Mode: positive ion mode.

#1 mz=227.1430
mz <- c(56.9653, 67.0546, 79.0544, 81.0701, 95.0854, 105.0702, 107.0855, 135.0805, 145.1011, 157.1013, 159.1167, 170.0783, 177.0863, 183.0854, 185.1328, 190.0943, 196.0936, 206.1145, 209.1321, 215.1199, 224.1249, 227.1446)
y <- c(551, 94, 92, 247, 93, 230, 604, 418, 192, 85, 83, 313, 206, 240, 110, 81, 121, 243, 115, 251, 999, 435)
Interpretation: Ion formula C16H19O+; adduct and structure open. This scan alone may not settle the call. Observed at 330 s.

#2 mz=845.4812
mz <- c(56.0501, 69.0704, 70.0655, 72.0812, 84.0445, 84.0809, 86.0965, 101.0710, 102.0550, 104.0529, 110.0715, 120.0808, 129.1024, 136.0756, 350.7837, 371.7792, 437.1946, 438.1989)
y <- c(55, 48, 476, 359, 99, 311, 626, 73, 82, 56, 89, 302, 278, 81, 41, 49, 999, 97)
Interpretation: Small ions: 136.0756 C8H10NO+, 120.0808 C8H10N+, 110.0715 C5H8N3+, 102.0550 C4H8NO2+, 101.0710 C4H9N2O+, 86.0965 C5H12N+, 84.0809 C5H10N+, 84.0445 C4H6NO+, 72.0812 C4H10N+, 70.0655 C4H8N+, 56.0501 C3H6N+. Often a marker: 120.0808 (phenylalanine immonium), 86.0965 (leucine or isoleucine immonium), 84.0809 (lysine or pipecolate immonium); isomers are possible. No formula scored well. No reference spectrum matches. Observed at 331 s.

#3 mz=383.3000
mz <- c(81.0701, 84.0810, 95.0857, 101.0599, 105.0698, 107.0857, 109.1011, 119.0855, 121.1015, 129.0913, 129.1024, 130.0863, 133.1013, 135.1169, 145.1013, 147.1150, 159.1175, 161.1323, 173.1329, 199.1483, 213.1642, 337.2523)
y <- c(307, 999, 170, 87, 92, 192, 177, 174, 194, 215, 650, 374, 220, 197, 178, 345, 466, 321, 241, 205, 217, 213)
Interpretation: Small ions: 173.1329 C13H17+, 161.1323 C12H17+, 159.1175 C12H15+, 145.1013 C11H13+, 135.1169 C10H15+, 133.1013 C10H13+, 130.0863 C6H12NO2+, 121.1015 C9H13+, 119.0855 C9H11+, 109.1011 C8H13+, 107.0857 C8H11+, 105.0698 C8H9+, 101.0599 C5H9O2+, 95.0857 C7H11+, 84.0810 C5H10N+, 81.0701 C6H9+. Often a marker: 84.0810 (lysine or pipecolate immonium); isomers are possible. No formula scored well. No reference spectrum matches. Observed at 331 s.

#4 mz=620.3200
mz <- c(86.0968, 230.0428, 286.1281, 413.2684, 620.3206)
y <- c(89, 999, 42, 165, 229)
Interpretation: Ranked ion formulas (unconfirmed): C29H51NO11P+ (86% of fragment height); C34H47NNaO8+ (86% of fragment height). The first would be C29H50NO11P as [M+H]+. Under C29H51NO11P+: peaks explained: 286.1281 C13H20NO6+, 230.0428 C5H13NO7P+, 86.0968 C5H12N+. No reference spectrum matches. Observed at 332 s.

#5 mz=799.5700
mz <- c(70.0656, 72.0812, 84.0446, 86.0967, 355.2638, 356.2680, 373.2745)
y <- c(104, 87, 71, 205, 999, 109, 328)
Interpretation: Small ions: 86.0967 C5H12N+, 84.0446 C4H6NO+, 72.0812 C4H10N+, 70.0656 C4H8N+. Often a marker: 86.0967 (leucine or isoleucine immonium); isomers are possible. No formula scored well. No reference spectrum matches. Observed at 334 s.

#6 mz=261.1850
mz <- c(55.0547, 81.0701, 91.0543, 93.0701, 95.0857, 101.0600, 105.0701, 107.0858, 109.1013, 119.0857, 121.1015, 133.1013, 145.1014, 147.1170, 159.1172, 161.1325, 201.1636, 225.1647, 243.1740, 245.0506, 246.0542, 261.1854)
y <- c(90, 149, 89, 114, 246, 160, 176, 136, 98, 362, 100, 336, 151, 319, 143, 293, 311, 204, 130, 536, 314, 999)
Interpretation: Ion formula C17H25O2+; adduct and structure open. Confidence 1.00. Observed at 335 s.
Peaks:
- 55.0547 = C4H7+
- 81.0701 = C6H9+ loss of C11H16O2
- 91.0543 = C7H7+ loss of C10H18O2
- 93.0701 = C7H9+ loss of C10H16O2
- 95.0857 = C7H11+ loss of C10H14O2
- 101.0600 = C5H9O2+ loss of C12H16
- 105.0701 = C8H9+ loss of C9H16O2
- 107.0858 = C8H11+ loss of C9H14O2
- 109.1013 = C8H13+ loss of C9H12O2
- 119.0857 = C9H11+ loss of C8H14O2
- 121.1015 = C9H13+ loss of C8H12O2
- 133.1013 = C10H13+ loss of C7H12O2
- 145.1014 = C11H13+ loss of C6H12O2
- 147.1170 = C11H15+ loss of C6H10O2
- 159.1172 = C12H15+ loss of C5H10O2
- 161.1325 = C12H17+ loss of C5H8O2
- 201.1636 = C15H21+ loss of C2H4O2
- 225.1647 = C17H21+ loss of 2 H2O
- 243.1740 = C17H23O+ loss of H2O
- 261.1854 = C17H25O2+ precursor

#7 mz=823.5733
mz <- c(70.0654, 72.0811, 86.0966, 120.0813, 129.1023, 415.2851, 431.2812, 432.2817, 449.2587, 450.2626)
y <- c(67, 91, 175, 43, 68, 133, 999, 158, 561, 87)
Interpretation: Small ions: 86.0966 C5H12N+, 72.0811 C4H10N+, 70.0654 C4H8N+. Often a marker: 86.0966 (leucine or isoleucine immonium); isomers are possible. No formula scored well. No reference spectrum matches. Observed at 336 s.

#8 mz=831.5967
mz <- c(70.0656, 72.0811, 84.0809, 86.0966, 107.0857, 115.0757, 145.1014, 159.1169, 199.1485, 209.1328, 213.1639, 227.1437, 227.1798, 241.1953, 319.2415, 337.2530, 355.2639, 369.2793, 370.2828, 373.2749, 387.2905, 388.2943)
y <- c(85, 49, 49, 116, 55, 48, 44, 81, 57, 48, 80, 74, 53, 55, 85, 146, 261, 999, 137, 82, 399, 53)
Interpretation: Small ions: 159.1169 C12H15+, 107.0857 C8H11+, 86.0966 C5H12N+, 70.0656 C4H8N+. No formula scored well. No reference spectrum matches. Observed at 337 s.

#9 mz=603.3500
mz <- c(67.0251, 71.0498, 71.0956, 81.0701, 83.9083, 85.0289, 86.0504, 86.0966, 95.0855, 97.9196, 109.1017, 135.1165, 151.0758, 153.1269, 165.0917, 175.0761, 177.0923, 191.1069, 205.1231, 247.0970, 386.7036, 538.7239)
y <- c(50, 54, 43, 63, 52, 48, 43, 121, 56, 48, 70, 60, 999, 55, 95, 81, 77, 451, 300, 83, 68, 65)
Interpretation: Small ions: 165.0917 C10H13O2+, 151.0758 C9H11O2+, 135.1165 C10H15+, 109.1017 C8H13+, 95.0855 C7H11+, 86.0966 C5H12N+, 81.0701 C6H9+, 71.0498 C4H7O+. No formula scored well. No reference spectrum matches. Observed at 338 s.

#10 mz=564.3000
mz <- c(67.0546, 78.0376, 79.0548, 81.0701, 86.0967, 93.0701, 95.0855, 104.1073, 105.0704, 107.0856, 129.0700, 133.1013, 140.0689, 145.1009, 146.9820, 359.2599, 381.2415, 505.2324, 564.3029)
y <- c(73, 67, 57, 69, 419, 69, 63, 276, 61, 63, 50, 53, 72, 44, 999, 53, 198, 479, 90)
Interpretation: Small ions: 133.1013 C10H13+, 107.0856 C8H11+, 105.0704 C8H9+, 104.1073 C5H14NO+, 95.0855 C7H11+, 93.0701 C7H9+, 86.0967 C5H12N+, 81.0701 C6H9+, 79.0548 C6H7+, 67.0546 C5H7+. Often a marker: 104.1073 (choline), 86.0967 (leucine or isoleucine immonium); isomers are possible. No formula scored well. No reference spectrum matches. Observed at 339 s.

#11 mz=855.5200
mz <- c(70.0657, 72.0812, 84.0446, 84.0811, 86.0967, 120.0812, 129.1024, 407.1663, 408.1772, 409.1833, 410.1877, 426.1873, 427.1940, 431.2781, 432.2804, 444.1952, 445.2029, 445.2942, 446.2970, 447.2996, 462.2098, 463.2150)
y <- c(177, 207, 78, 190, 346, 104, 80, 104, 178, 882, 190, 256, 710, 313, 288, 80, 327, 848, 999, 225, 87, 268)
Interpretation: Small ions: 120.0812 C8H10N+, 86.0967 C5H12N+, 84.0811 C5H10N+, 84.0446 C4H6NO+, 72.0812 C4H10N+, 70.0657 C4H8N+. Often a marker: 86.0967 (leucine or isoleucine immonium), 84.0811 (lysine or pipecolate immonium), 70.0657 (proline immonium); isomers are possible. No formula scored well. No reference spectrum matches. Observed at 340 s.

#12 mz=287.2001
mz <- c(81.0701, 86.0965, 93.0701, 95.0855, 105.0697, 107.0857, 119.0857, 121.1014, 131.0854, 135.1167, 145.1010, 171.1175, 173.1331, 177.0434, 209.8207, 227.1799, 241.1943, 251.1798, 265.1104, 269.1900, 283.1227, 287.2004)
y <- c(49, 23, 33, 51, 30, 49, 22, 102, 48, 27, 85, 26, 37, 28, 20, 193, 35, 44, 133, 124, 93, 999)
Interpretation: Precursor loses H2O to 269.1900, 2 H2O to 251.1798, CH2O2 to 241.1943, C2H4O2 to 227.1799. Small ions: 173.1331 C13H17+, 171.1175 C13H15+, 145.1010 C11H13+, 135.1167 C10H15+, 131.0854 C10H11+, 121.1014 C9H13+, 119.0857 C9H11+, 107.0857 C8H11+, 105.0697 C8H9+, 95.0855 C7H11+, 93.0701 C7H9+, 86.0965 C5H12N+, 81.0701 C6H9+. No formula scored well. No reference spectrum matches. Observed at 340 s.

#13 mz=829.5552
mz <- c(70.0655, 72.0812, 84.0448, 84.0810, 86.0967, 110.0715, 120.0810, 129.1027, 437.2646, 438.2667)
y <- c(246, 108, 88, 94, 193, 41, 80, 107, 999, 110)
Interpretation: Small ions: 120.0810 C8H10N+, 86.0967 C5H12N+, 84.0810 C5H10N+, 84.0448 C4H6NO+, 72.0812 C4H10N+, 70.0655 C4H8N+. Often a marker: 86.0967 (leucine or isoleucine immonium), 70.0655 (proline immonium); isomers are possible. No formula scored well. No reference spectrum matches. Observed at 342 s.

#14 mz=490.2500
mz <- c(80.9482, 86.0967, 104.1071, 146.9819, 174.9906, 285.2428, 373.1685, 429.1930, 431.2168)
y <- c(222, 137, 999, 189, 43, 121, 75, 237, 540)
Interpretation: Small ions: 104.1071 C5H14NO+, 86.0967 C5H12N+. Often a marker: 104.1071 (choline); isomers are possible. No formula scored well. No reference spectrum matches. Observed at 343 s.

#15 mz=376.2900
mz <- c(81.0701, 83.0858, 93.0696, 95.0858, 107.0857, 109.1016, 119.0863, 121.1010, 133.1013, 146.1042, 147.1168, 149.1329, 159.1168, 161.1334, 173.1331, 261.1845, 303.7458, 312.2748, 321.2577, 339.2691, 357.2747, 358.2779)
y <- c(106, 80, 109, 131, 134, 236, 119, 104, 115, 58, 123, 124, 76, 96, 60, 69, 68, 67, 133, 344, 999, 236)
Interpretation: Small ions: 173.1331 C13H17+, 159.1168 C12H15+, 149.1329 C11H17+, 147.1168 C11H15+, 133.1013 C10H13+, 121.1010 C9H13+, 119.0863 C9H11+, 109.1016 C8H13+, 107.0857 C8H11+, 95.0858 C7H11+, 93.0696 C7H9+, 83.0858 C6H11+, 81.0701 C6H9+. No formula scored well. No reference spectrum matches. Observed at 344 s.

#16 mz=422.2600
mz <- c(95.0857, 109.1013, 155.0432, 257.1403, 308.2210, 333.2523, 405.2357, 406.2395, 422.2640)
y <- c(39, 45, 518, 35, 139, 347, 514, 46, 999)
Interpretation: [M+Na]+ of C20H37N3O5; a weak lead is CCCCCCCCCCCCCC(=O)NCC(=O)NC(CC(N)=O)C(=O)O or something close to it. Class: Carboxylic acids and derivatives. Confidence 0.51. Observed at 345 s.
Structure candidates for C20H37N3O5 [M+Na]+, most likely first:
- 0.21 CCCCCCCCCCCCCC(=O)NCC(=O)NC(CC(N)=O)C(=O)O
- 0.79 something else
Peaks:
- 95.0857 = C7H11+
- 109.1013 = C8H13+
- 155.0432 = C4H8N2NaO3+
- 308.2210 = C16H31NNaO3+ loss of C4H6N2O2
- 333.2523 = C18H34N2NaO2+ loss of C2H3NO3
- 405.2357 = C20H34N2NaO5+ loss of NH3
- 422.2640 = C20H37N3NaO5+ precursor

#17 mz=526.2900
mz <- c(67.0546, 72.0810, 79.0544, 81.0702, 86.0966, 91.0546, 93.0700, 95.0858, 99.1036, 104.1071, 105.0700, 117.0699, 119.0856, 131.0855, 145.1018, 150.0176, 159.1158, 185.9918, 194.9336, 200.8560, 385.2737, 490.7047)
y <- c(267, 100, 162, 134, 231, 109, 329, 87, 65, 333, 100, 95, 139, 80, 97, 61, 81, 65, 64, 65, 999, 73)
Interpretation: Likely the lipid LPE 22:6 (C27H44NO7P, [M+H]+). Confidence 0.73. Observed at 345 s.
Peaks:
- 67.0546 = C5H7+
- 72.0810 = C4H10N+
- 79.0544 = C6H7+
- 81.0702 = C6H9+
- 86.0966 = C5H12N+
- 91.0546 = C7H7+
- 93.0700 = C7H9+
- 95.0858 = C7H11+
- 104.1071 = C5H14NO+
- 105.0700 = C8H9+
- 117.0699 = C9H9+
- 119.0856 = C9H11+
- 131.0855 = C10H11+
- 145.1018 = C11H13+
- 385.2737 = C25H37O3+ loss of C2H8NO4P

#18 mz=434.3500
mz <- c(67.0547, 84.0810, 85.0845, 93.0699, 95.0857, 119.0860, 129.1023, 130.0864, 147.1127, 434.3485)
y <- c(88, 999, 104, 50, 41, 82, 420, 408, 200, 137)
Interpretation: Small ions: 147.1127 C6H15N2O2+, 130.0864 C6H12NO2+, 119.0860 C9H11+, 93.0699 C7H9+, 84.0810 C5H10N+, 67.0547 C5H7+. Often a marker: 84.0810 (lysine or pipecolate immonium); isomers are possible. Ranked ion formulas (unconfirmed): C24H44N5O2+ (88% of fragment height). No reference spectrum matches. Observed at 346 s.

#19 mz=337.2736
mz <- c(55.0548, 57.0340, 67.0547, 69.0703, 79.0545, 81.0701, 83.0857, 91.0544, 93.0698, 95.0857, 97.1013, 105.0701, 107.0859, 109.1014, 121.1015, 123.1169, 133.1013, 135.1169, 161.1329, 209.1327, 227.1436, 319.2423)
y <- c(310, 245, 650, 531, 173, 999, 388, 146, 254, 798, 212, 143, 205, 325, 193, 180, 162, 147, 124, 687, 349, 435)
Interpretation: Small ions: 161.1329 C12H17+, 135.1169 C10H15+, 133.1013 C10H13+, 123.1169 C9H15+, 121.1015 C9H13+, 109.1014 C8H13+, 107.0859 C8H11+, 105.0701 C8H9+, 97.1013 C7H13+, 95.0857 C7H11+, 93.0698 C7H9+, 91.0544 C7H7+, 83.0857 C6H11+, 81.0701 C6H9+, 79.0545 C6H7+, 69.0703 C5H9+, 67.0547 C5H7+, 57.0340 C3H5O+, 55.0548 C4H7+. No formula scored well. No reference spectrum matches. Observed at 347 s.

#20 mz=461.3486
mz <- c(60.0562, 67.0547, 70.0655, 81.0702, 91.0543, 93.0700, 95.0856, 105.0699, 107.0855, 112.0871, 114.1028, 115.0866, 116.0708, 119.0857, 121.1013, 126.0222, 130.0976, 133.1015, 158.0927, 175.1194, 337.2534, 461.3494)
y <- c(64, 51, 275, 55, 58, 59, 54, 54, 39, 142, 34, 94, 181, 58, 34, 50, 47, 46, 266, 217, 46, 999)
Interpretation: Likely the lipid FA 20:4 amide of arginine (C26H44N4O3, [M+H]+). Confidence 0.79. Observed at 348 s.
Peaks:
- 67.0547 = C5H7+
- 70.0655 = C4H8N+
- 81.0702 = C6H9+
- 91.0543 = C7H7+
- 93.0700 = C7H9+
- 95.0856 = C7H11+
- 105.0699 = C8H9+
- 107.0855 = C8H11+
- 112.0871 = C5H10N3+
- 114.1028 = C5H12N3+
- 115.0866 = C5H11N2O+
- 116.0708 = C5H10NO2+
- 119.0857 = C9H11+
- 121.1013 = C9H13+
- 130.0976 = C5H12N3O+
- 133.1015 = C10H13+
- 158.0927 = C6H12N3O2+
- 175.1194 = C6H15N4O2+
- 337.2534 = C24H33O+ loss of C2H12N4O2
- 461.3494 = C26H45N4O3+ precursor

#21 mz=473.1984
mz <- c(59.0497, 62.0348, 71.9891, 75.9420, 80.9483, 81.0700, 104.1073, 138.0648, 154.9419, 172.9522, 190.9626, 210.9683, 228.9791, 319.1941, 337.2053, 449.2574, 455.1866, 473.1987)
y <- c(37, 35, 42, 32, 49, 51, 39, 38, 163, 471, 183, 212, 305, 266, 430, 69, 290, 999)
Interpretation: Small ions: 104.1073 C5H14NO+, 81.0700 C6H9+, 59.0497 C3H7O+. No formula scored well. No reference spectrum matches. Observed at 349 s.

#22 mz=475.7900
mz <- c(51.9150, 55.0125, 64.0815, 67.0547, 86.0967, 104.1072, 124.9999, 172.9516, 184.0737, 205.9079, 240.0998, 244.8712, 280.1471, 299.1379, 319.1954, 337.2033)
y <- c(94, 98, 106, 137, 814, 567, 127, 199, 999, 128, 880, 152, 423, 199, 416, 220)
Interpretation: Small ions: 104.1072 C5H14NO+, 86.0967 C5H12N+, 67.0547 C5H7+. Often a marker: 104.1072 (choline); isomers are possible. No formula scored well. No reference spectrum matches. Observed at 353 s.

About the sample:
Species: Mus musculus
Instrument: Q Exactive
Study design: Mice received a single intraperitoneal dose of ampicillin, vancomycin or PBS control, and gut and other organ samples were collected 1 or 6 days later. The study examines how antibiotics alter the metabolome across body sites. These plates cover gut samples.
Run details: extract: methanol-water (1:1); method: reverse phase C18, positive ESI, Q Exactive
Project: ABX 3D Mouse Plates 1-16
Keywords: 3DMouse
Repository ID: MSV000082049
